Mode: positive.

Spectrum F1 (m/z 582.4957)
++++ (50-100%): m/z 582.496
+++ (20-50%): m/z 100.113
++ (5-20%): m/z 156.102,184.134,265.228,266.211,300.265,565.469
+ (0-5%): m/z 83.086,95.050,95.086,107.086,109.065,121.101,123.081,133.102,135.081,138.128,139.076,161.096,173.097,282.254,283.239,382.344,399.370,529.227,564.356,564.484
Tentative composition C32H64N5O4+. It comes off at 6.2 min.
Assigned peaks: 582.496: C32H64N5O4+ (precursor); 565.469: C32H61N4O4+; 399.370: C22H47N4O2+; 382.344: C22H44N3O2+; 300.265: C16H34N3O2+; 283.239: C16H31N2O2+; 282.254: C16H32N3O+; 265.228: C16H29N2O+; 184.134: C10H18NO2+; 173.097: C12H13O+; 161.096: C11H13O+; 156.102: C8H14NO2+; 139.076: C8H11O2+; 138.128: C9H16N+; 135.081: C9H11O+; 133.102: C10H13+; 109.065: C7H9O+; 107.086: C8H11+; 100.113: C6H14N+; 95.086: C7H11+; 95.050: C6H7O+; 83.086: C6H11+

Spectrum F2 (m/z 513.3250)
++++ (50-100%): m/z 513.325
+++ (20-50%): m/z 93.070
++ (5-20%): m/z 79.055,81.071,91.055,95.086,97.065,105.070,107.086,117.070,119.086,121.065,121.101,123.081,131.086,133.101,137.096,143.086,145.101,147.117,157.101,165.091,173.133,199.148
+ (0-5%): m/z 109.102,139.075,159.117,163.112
Ranked ion formulas (unconfirmed): C28H49O6S+ 0.76. If right, neutral C28H48O6S, [M+H]+. If C28H49O6S+: assigned ions: 199.148 C15H19+, 173.133 C13H17+, 165.091 C10H13O2+, 163.112 C11H15O+, 159.117 C12H15+, 157.101 C12H13+, 147.117 C11H15+, 145.101 C11H13+, 143.086 C11H11+, 139.075 C8H11O2+, 137.096 C9H13O+, 133.101 C10H13+, 131.086 C10H11+, 121.065 C8H9O+, 119.086 C9H11+, 117.070 C9H9+, 109.102 C8H13+, 107.086 C8H11+, 105.070 C8H9+, 97.065 C6H9O+, 95.086 C7H11+, 93.070 C7H9+, 91.055 C7H7+, 81.071 C6H9+, 79.055 C6H7+. It comes off at 6.2 min.

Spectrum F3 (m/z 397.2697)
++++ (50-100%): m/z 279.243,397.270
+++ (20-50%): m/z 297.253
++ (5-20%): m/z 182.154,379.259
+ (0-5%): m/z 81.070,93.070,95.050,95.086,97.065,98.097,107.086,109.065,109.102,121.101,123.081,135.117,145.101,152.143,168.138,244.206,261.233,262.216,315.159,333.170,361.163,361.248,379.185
C21H37N2O5+; most likely C21H36N2O5 as [M+H]+. No structure assigned. It comes off at 6.2 min.

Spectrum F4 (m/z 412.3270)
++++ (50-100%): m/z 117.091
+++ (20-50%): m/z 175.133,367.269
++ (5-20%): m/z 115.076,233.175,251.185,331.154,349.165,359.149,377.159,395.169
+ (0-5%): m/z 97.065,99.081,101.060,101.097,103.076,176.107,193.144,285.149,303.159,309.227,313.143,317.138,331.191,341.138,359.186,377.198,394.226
Tentative composition C20H46NO7+. It comes off at 6.2 min.
Ranked candidates for C20H42O7 [M+NH4]+: CCOCC(C)OCC(C)OCC(C)OCC(C)OCC(C)OCC(C)O, p=0.32; CCOC(C)COC(C)COC(C)COC(C)COC(C)COC(C)CO, p=0.15; other, p=0.53
Assigned peaks: 367.269: C18H39O7+; 251.185: C12H27O5+; 193.144: C9H21O4+; 175.133: C9H19O3+; 117.091: C6H13O2+; 115.076: C6H11O2+; 103.076: C5H11O2+

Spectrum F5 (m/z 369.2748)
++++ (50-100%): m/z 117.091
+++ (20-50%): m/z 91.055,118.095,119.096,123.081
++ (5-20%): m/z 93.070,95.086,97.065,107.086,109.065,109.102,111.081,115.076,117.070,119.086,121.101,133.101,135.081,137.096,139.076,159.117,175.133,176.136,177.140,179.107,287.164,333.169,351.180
Low-mass fragments fit 137.096 C9H13O+, 135.081 C9H11O+, 133.101 C10H13+, 119.086 C9H11+, 117.091 C6H13O2+, 117.070 C9H9+, 115.076 C6H11O2+, 111.081 C7H11O+, 109.102 C8H13+, 109.065 C7H9O+, 107.086 C8H11+, 97.065 C6H9O+, 95.086 C7H11+, 93.070 C7H9+, 91.055 C7H7+. Often a marker: 91.055 (benzyl or tropylium); isomers are possible. It comes off at 6.2 min.

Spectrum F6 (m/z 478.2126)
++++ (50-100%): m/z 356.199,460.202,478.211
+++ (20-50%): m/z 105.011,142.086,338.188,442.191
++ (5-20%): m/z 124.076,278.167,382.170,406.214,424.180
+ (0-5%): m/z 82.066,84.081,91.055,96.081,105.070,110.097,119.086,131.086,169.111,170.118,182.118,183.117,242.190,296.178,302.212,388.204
Ranked ion formulas (unconfirmed): C21H38NO7P2+ 0.48. Low-mass fragments fit 142.086 C7H12NO2+, 124.076 C7H10NO+. It comes off at 6.3 min.

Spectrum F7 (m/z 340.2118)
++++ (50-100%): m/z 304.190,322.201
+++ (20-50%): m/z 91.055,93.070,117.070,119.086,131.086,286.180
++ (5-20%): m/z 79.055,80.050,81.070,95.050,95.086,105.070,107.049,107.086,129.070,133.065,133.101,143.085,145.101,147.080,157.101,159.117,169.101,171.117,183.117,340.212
The ion is C18H30NO5+. It comes off at 6.3 min.
Assigned peaks: 340.212: C18H30NO5+ (precursor); 183.117: C14H15+; 171.117: C13H15+; 169.101: C13H13+; 159.117: C12H15+; 157.101: C12H13+; 147.080: C10H11O+; 145.101: C11H13+; 143.085: C11H11+; 133.101: C10H13+; 133.065: C9H9O+; 131.086: C10H11+; 129.070: C10H9+; 119.086: C9H11+; 117.070: C9H9+; 107.086: C8H11+; 107.049: C7H7O+; 105.070: C8H9+; 95.086: C7H11+; 95.050: C6H7O+; 93.070: C7H9+; 91.055: C7H7+; 81.070: C6H9+; 80.050: C5H6N+; 79.055: C6H7+

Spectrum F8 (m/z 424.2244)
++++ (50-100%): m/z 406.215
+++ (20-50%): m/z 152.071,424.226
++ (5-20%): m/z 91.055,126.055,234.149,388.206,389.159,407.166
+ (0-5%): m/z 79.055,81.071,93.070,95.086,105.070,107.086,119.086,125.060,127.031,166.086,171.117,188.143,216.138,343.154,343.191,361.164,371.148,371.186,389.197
C23H35ClNO4+; most likely C23H34ClNO4 as [M+H]+. No structure assigned. It comes off at 6.3 min.
Assigned peaks: 424.226: C23H35ClNO4+ (precursor); 406.215: C23H33ClNO3+; 388.206: C23H31ClNO2+; 234.149: C14H20NO2+; 152.071: C8H10NO2+; 126.055: C6H8NO2+; 125.060: C7H9O2+; 93.070: C7H9+; 91.055: C7H7+

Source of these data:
Species named by the depositors: Bacillariophyta
Mass spectrometer: Q Exactive
Preparation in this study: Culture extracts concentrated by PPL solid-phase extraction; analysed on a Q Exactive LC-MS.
Extract: PPL solid-phase extraction
Data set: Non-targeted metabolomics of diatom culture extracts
